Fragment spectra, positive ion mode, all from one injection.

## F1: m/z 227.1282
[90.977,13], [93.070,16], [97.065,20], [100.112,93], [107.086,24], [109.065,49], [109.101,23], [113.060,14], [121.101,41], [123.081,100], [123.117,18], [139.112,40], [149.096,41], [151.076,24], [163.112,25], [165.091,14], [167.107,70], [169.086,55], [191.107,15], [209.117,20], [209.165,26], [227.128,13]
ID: Ion C12H19O4+, likely [M+H]+ of C12H18O4; structure open. tR 2.5 min.
Peak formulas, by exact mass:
- 93.070 = C7H9+
- 97.065 = C6H9O+
- 107.086 = C8H11+
- 109.065 = C7H9O+
- 109.101 = C8H13+
- 113.060 = C6H9O2+
- 121.101 = C9H13+
- 123.081 = C8H11O+
- 123.117 = C9H15+
- 139.112 = C9H15O+ (C3H4O3 lost)
- 149.096 = C10H13O+ (C2H6O3 lost)
- 151.076 = C9H11O2+ (C3H8O2 lost)
- 163.112 = C11H15O+ (CH2O2 + H2O lost)
- 165.091 = C10H13O2+ (C2H6O2 lost)
- 167.107 = C10H15O2+ (C2H4O2 lost)
- 169.086 = C9H13O3+ (C3H6O lost)
- 191.107 = C12H15O2+ (2 H2O lost)
- 209.117 = C12H17O3+ (H2O lost)
- 227.128 = C12H19O4+ (precursor)

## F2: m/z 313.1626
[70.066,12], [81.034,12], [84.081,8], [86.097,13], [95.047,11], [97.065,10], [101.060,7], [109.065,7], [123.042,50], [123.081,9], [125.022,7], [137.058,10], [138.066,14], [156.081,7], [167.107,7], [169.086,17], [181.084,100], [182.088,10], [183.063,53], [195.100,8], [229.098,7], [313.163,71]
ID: Fragments with one fitting formula: 156.081 C11H10N+, 123.081 C8H11O+, 109.065 C7H9O+, 101.060 C5H9O2+, 97.065 C6H9O+, 86.097 C5H12N+, 84.081 C5H10N+, 81.034 C5H5O+, 70.066 C4H8N+. No confident formula. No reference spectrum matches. tR 2.6 min.

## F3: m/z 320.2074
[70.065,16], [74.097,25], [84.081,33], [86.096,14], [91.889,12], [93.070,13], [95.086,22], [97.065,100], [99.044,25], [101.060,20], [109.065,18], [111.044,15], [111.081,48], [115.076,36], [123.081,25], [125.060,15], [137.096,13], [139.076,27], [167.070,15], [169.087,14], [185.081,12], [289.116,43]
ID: Ion formula probably C15H30NO6+. tR 2.5 min.
Peak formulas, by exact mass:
- 93.070 = C7H9+
- 95.086 = C7H11+
- 97.065 = C6H9O+
- 99.044 = C5H7O2+
- 101.060 = C5H9O2+
- 109.065 = C7H9O+
- 111.044 = C6H7O2+
- 111.081 = C7H11O+
- 115.076 = C6H11O2+
- 123.081 = C8H11O+
- 125.060 = C7H9O2+
- 137.096 = C9H13O+
- 139.076 = C8H11O2+
- 167.070 = C9H11O3+
- 169.087 = C9H13O3+

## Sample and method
Organism: Mus musculus
MS platform: Q Exactive
Material: feces
Treatment: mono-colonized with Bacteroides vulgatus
Data set: Mono-Colonized GF Reporter Mice
Keywords: Germ-free, Mouse
Repository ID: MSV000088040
